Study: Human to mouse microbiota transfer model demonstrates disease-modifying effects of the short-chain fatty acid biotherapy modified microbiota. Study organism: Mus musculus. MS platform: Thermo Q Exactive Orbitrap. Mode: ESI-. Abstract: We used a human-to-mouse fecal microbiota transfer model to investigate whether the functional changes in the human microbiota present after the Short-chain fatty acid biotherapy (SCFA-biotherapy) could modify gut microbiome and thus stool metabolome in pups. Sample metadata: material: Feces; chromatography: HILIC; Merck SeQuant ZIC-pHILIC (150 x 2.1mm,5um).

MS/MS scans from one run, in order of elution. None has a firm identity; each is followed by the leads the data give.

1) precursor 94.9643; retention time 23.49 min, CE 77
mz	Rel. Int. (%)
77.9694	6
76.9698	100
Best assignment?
Likely inorganic or metal-containing ion. Confidence 0.80. The spectrum may be mixed.

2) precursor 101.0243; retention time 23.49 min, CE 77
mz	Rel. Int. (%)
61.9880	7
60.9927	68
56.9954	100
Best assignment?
Best ion formula, uncertain: C4H5O3-. This spectrum alone may not be enough to confirm it. Some main peaks are unassigned, so the spectrum may be mixed. The spectrum may be mixed.

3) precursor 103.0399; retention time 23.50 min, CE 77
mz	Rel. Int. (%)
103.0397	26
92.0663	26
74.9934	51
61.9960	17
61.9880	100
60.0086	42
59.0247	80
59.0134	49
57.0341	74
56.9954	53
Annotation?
The ion is C4H7O3-. Some main peaks are unassigned, so the spectrum may be mixed. The spectrum may be mixed.

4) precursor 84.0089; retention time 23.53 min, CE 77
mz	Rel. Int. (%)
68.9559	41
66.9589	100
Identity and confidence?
Best ion formula, uncertain: C3H2NO2-.

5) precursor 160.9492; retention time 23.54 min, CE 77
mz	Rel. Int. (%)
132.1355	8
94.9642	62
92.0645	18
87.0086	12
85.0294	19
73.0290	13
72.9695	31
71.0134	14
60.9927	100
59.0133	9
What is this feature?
Unassigned.

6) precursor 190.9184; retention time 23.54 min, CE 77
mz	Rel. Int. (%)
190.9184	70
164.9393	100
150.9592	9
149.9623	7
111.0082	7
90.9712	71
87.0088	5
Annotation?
Likely inorganic or metal-containing ion. Confidence 0.80.

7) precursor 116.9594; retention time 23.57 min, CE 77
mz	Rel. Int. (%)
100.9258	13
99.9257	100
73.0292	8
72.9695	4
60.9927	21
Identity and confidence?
Likely inorganic or metal-containing ion. Confidence 0.80. The spectrum may be mixed.

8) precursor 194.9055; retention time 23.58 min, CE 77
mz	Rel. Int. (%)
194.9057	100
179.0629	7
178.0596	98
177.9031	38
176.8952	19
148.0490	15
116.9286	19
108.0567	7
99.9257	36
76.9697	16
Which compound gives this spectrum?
No confident match or formula. The spectrum may be mixed.

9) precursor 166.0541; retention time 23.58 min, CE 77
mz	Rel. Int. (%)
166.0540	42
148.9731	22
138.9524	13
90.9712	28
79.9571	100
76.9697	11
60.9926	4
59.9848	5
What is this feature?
C5H12NO3S-; most likely C5H13NO3S as [M-H]-. No structure assigned. Confidence 0.84.
Structure candidates for C5H13NO3S [M-H]-, most likely first: 2-(propylamino)ethanesulfonic acid, CCCNCCS(=O)(=O)O, p=0.11; 2-(propan-2-ylamino)ethanesulfonic acid, CC(C)NCCS(=O)(=O)O, p=0.04; none of these, p=0.85
Peak assignments: 60.9926 CHO3- loss of C4H11NS; 76.9697 CHO2S- loss of C4H11NO; 166.0540 C5H12NO3S- (precursor)

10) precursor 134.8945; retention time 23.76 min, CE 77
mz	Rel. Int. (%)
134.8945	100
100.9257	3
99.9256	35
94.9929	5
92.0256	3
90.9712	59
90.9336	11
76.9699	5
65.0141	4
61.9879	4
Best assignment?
Likely inorganic or metal-containing ion. Confidence 0.80. The spectrum may be mixed.

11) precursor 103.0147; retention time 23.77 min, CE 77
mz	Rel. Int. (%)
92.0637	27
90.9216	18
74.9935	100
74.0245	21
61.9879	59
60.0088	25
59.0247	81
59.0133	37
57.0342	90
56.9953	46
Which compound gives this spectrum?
The ion is C2H3N2O3-. Some main peaks are unassigned, so the spectrum may be mixed. The spectrum may be mixed.

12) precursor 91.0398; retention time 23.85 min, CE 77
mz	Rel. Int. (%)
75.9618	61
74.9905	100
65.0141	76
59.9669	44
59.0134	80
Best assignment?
C3H7O3-; most likely C3H8O3 as [M-H]-. No structure assigned. The spectrum may be mixed.

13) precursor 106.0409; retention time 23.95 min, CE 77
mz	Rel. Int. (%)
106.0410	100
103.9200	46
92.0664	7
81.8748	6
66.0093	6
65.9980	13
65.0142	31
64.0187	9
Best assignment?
Best ion formula, uncertain: C5H4N3-.

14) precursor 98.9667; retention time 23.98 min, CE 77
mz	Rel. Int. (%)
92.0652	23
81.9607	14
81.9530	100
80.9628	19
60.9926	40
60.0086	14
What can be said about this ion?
Likely inorganic or metal-containing ion. Confidence 0.80.

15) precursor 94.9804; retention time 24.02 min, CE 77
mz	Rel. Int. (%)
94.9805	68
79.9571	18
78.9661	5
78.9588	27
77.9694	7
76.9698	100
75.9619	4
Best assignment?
Likely inorganic or metal-containing ion. Confidence 0.80.

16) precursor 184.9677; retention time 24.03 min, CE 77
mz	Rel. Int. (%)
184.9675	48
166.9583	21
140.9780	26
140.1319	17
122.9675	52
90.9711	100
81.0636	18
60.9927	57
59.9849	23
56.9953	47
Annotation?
Likely inorganic or metal-containing ion. Confidence 0.80.

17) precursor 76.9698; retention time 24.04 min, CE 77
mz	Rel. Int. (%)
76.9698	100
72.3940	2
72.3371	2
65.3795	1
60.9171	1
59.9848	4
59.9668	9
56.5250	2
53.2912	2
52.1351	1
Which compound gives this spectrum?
Likely inorganic or metal-containing ion. Confidence 0.65.

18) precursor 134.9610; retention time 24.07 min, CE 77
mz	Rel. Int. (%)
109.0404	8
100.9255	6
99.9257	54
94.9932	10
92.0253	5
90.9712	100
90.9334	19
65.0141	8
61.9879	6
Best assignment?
Mass differences fit CO2 to 90.9712.

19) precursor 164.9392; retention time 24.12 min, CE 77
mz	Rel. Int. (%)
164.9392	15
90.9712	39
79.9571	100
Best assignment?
Likely inorganic or metal-containing ion. Confidence 0.80.

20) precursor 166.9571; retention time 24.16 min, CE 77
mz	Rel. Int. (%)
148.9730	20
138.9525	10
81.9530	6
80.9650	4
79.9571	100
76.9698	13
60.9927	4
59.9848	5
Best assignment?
Likely inorganic or metal-containing ion. Confidence 0.80.

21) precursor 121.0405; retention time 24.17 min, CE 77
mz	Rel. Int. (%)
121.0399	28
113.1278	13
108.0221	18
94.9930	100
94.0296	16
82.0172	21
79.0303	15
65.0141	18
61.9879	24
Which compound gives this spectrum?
Mass differences fit HCN to 94.0296, C2H2O to 79.0303. Low-mass fragments fit 94.0296 C5H4NO-, 79.0303 C4H3N2-.

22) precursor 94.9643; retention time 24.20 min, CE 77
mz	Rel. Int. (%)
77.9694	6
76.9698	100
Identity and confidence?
Likely inorganic or metal-containing ion. Confidence 0.80. The spectrum may be mixed.

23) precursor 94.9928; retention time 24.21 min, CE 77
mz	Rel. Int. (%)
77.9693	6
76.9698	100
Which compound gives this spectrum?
Likely inorganic or metal-containing ion. Confidence 0.80. The spectrum may be mixed.

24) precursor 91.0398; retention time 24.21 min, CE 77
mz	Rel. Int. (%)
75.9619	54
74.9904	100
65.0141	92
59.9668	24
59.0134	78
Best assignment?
C3H7O3-; most likely C3H8O3 as [M-H]-. No structure assigned. The spectrum may be mixed.

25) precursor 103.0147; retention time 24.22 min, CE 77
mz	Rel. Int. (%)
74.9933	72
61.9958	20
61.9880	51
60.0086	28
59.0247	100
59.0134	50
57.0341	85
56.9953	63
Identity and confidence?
The ion is C2H3N2O3-. The spectrum may be mixed.

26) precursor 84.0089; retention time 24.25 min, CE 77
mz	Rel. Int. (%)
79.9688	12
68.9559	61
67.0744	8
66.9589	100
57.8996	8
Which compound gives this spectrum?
Best ion formula, uncertain: C3H2NO2-.

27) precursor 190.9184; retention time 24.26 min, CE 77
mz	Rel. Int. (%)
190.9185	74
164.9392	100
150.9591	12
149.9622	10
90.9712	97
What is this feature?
Likely inorganic or metal-containing ion. Confidence 0.80.

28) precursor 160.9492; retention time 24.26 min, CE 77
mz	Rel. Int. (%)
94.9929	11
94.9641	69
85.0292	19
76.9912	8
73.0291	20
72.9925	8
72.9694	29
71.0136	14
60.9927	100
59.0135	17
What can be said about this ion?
Unknown.

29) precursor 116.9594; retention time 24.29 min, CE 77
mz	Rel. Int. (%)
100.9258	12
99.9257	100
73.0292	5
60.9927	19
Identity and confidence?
Likely inorganic or metal-containing ion. Confidence 0.80. The spectrum may be mixed.

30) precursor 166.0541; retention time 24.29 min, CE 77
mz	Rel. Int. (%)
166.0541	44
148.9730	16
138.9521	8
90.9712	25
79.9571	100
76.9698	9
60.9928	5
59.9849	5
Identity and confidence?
C5H12NO3S-; most likely C5H13NO3S as [M-H]-. No structure assigned. Class: Organic sulfonic acids and derivatives. Confidence 0.84.
Structure candidates for C5H13NO3S [M-H]-, most likely first: 2-(propylamino)ethanesulfonic acid, CCCNCCS(=O)(=O)O, p=0.11; 2-(propan-2-ylamino)ethanesulfonic acid, CC(C)NCCS(=O)(=O)O, p=0.04; none of these, p=0.85
Peak assignments: 60.9928 CHO3- loss of C4H11NS; 76.9698 CHO2S- loss of C4H11NO; 166.0541 C5H12NO3S- (precursor)

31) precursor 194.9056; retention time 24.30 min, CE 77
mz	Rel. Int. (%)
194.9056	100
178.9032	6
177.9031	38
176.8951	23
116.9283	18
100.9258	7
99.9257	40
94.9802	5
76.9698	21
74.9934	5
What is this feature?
Likely inorganic or metal-containing ion. Confidence 0.80.

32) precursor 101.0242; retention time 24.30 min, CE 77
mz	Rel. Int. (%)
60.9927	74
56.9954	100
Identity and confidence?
Best ion formula, uncertain: C4H5O3-. This spectrum alone may not be enough to confirm it. Some main peaks are unassigned, so the spectrum may be mixed. The spectrum may be mixed.

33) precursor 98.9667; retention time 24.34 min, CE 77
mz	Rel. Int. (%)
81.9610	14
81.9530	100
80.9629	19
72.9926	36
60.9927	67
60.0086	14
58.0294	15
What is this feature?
No confident match or formula.

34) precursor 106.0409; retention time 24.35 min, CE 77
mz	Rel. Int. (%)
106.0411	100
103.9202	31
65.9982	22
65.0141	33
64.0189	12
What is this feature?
Best ion formula, uncertain: C5H4N3-.
